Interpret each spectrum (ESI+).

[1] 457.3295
{245.154, 0.302} = C16H21O2+;{217.159, 0.397} = C15H21O+;{203.177, 0.291};{203.145, 0.370} = C14H19O+;{199.148, 0.496} = C15H19+;{189.165, 0.388} = C14H21+;{177.165, 1.000} = C13H21+;{175.148, 0.335} = C13H19+;{173.134, 0.302} = C13H17+;{149.136, 0.442}.
C29H45O4+; most likely C29H44O4 as [M+H]+. No structure assigned. Eluted at 405 s.

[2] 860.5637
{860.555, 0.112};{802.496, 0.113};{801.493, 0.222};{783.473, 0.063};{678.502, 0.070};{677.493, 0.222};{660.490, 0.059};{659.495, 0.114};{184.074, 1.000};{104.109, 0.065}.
Neutral losses: C3H9N to 801.493. Fragments with one fitting formula: 104.109 C5H14NO+. No formula scored well. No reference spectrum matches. Eluted at 425 s.

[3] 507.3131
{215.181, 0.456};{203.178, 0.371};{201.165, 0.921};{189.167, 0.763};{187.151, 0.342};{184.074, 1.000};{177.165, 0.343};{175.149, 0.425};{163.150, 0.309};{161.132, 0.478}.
Fragments with one fitting formula: 163.150 C12H19+. No formula scored well. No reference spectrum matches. Eluted at 388 s.

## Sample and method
Source given for the study: animalia
Mass spectrometer: maXis
Preparation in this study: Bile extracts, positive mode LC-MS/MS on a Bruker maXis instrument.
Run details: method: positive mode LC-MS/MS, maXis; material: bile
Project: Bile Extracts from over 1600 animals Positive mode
